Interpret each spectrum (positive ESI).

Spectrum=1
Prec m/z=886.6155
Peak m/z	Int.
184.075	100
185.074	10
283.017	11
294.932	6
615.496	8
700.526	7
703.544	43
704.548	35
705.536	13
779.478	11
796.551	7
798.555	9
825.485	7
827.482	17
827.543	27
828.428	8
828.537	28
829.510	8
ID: Best ion formula, uncertain: C48H89NO11P+. (p = 0.54). Eluted at 8.5 min.
Annotated peaks: 828.537 C44H79NO11P+ (C4H10 lost); 827.543 C45H80O11P+ (C3H9N lost); 700.526 C39H75NO7P+ (C9H14O4 lost); 283.017 C15H8O4P+

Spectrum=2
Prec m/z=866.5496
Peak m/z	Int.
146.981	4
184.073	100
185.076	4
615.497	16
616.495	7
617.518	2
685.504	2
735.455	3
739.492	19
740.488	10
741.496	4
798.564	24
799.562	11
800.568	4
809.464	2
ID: Best ion formula, uncertain: C45H82NNaO11P+. Another ion of the same compound would help confirm this. (p = 0.58). Eluted at 8.4 min.
Annotated peaks: 146.981 C2H5NaO4P+

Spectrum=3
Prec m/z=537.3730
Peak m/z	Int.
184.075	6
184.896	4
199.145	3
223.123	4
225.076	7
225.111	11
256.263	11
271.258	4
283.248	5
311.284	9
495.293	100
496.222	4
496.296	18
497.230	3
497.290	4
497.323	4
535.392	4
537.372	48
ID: Best ion formula, uncertain: C29H54NaO7+. This scan alone may not settle the call. Much of the strong signal is not assigned to this ion. Eluted at 8.3 min.

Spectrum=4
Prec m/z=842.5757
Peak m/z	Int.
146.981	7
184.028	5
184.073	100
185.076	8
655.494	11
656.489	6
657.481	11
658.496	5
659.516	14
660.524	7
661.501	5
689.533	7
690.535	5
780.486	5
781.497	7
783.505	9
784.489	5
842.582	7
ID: Best ion formula, uncertain: C48H86KNO6P+. Another ion of the same compound would help confirm this. (p = 0.55). Eluted at 7.8 min.
Annotated peaks: 842.582 precursor; 783.505 C45H77KO6P+ (C3H9N lost)

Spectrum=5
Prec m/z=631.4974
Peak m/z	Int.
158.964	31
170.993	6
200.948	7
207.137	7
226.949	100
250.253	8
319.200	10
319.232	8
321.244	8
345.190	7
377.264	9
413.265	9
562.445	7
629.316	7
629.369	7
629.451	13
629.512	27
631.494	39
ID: Best ion formula, uncertain: C37H68NaO6+. Another ion of the same compound would help confirm this. Much of the strong signal is not assigned to this ion. Eluted at 9.5 min.

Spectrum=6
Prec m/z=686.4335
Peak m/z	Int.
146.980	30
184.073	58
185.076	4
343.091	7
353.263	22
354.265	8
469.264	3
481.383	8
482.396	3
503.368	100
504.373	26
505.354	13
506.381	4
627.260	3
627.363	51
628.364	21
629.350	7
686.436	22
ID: Tentatively the lipid PC 26:1;O (C34H66NO9P, [M+Na]+). (p = 0.64). Eluted at 7.1 min.
Annotated peaks: 686.436 precursor; 627.363 C31H57NaO9P+ (C3H9N lost)

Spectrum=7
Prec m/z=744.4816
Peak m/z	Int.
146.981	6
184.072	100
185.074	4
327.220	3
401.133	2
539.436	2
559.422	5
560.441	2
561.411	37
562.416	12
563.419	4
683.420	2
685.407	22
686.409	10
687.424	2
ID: Formula candidates: C46H66NO7+, score 0.13. Mass differences fit C3H9N to 685.407. Eluted at 7.7 min.

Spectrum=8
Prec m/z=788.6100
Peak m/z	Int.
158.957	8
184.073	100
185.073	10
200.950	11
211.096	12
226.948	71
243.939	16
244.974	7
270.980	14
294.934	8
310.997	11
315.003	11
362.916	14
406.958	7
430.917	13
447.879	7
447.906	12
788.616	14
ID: Best ion formula, uncertain: C44H87NO8P+. Eluted at 11.3 min.

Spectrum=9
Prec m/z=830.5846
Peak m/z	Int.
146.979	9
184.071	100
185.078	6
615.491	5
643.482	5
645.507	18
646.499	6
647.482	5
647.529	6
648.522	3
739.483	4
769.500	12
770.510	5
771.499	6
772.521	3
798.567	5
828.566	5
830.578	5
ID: Best ion formula, uncertain: C45H85NO10P+. Eluted at 8.5 min.
Annotated peaks: 798.567 C44H81NO9P+ (CH4O lost); 647.482 C39H67O7+ (C6H18NO3P lost); 646.499 C39H68NO6+ (C6H17O4P lost); 645.507 C40H69O6+ (C5H16NO4P lost); 615.491 C39H67O5+

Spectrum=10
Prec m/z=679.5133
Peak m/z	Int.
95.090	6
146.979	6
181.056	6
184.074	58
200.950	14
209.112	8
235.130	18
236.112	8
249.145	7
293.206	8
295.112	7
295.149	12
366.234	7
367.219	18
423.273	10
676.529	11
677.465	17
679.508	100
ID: Best ion formula, uncertain: C37H73N2NaO5P+. Another ion of the same compound would help confirm this. Eluted at 8.5 min.

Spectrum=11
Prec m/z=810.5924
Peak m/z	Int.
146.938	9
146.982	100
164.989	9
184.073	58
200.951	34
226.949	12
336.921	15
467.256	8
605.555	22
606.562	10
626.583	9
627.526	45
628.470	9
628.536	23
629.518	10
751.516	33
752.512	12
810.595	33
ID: Probably PC 38:4, C46H84NO8P, as [M+H]+. (p = 0.76). Eluted at 12.1 min.
Annotated peaks: 810.595 precursor; 605.555 C39H73O4+; 467.256 C25H40O6P+; 146.982 C4H4O4P+

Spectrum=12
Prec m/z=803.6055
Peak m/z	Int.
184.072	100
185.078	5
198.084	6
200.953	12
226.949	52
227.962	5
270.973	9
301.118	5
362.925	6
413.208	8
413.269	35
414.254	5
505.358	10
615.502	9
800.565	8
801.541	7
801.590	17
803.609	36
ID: Tentatively the lipid SM 42:7;O2 (C47H83N2O6P, [M+H]+). (p = 0.56). Eluted at 9.4 min.

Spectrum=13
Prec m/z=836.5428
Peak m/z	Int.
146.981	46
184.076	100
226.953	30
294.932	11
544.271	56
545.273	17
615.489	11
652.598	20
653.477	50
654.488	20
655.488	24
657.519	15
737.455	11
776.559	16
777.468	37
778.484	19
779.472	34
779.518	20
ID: Tentatively the lipid PC 38:7;O2 (C46H78NO10P, [M+H]+). (p = 0.58). Eluted at 8.7 min.
Annotated peaks: 779.518 C44H76O9P+ (C2H3NO lost); 777.468 C43H70O10P+ (C3H9N lost); 737.455 C44H66O7P+ (C2H13NO3 lost); 544.271 C26H43NO9P+

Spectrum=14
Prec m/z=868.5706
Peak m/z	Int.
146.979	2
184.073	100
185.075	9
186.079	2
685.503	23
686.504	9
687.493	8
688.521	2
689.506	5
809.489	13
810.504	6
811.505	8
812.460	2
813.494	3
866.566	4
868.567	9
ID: Best ion formula, uncertain: C45H84NNaO11P+. This scan alone may not settle the call. (p = 0.66). Eluted at 7.5 min.
Annotated peaks: 868.567 precursor; 811.505 C42H77NaO11P+ (C3H7N lost); 809.489 C42H75NaO11P+ (C3H9N lost)

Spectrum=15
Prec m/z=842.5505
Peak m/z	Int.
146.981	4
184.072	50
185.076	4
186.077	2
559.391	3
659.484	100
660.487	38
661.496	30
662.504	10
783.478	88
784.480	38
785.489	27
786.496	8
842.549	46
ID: Best ion formula, uncertain: C43H82NNaO11P+. Class: Glycerophospholipids. (p = 0.61). Eluted at 7.3 min.
Chance of each structure for C43H82NO11P [M+Na]+: CCCCCCCCCCCCCCC(=O)OCC(COP(=O)([O-])OCC[N+](C)(C)C)OC(=O)CCCCCCC1C(O)CC(O)C1C=CC(O)CCCCC 0.08; CCCCCCCCCCCCCCC(=O)OC(COC(=O)CCCCCCC1C(O)CC(O)C1C=CC(O)CCCCC)COP(=O)([O-])OCC[N+](C)(C)C 0.05; something else 0.87
Annotated peaks: 842.549 precursor; 785.489 C40H75NaO11P+ (C3H7N lost); 783.478 C40H73NaO11P+ (C3H9N lost)

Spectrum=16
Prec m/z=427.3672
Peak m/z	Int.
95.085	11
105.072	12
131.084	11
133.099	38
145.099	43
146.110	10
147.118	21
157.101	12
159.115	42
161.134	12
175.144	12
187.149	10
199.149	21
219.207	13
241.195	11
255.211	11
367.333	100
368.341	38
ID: Formula candidates: C28H47N2O+, score 0.49. Eluted at 8.4 min.

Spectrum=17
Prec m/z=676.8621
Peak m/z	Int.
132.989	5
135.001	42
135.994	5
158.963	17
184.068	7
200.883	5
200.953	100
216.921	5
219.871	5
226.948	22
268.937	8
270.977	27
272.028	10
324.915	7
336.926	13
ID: Reads as inorganic or metal-containing ion. (p = 0.80). Eluted at 10.5 min.

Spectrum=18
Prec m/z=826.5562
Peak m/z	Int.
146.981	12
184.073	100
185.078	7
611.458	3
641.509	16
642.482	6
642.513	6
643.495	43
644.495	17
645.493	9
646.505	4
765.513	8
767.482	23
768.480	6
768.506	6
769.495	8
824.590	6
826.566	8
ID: Best ion formula, uncertain: C45H81NO10P+. (p = 0.76). Eluted at 8.3 min.
Annotated peaks: 826.566 precursor; 769.495 C42H74O10P+ (C3H7N lost); 768.480 C41H71NO10P+ (C4H10 lost); 767.482 C42H72O10P+ (C3H9N lost); 765.513 C43H74O9P+ (C2H7NO lost)

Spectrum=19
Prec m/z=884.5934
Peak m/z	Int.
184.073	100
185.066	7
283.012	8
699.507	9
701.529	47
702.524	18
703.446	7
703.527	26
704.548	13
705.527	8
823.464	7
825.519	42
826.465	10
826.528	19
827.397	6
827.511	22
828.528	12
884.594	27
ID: Mass differences fit C4H8 to 828.528, C3H9N to 825.519. Eluted at 8.2 min.

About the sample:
Source given for the study: animalia
Mass spectrometer: maXis
Preparation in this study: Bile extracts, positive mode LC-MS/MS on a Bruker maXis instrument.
Method: positive mode LC-MS/MS, maXis
Material: bile
Title: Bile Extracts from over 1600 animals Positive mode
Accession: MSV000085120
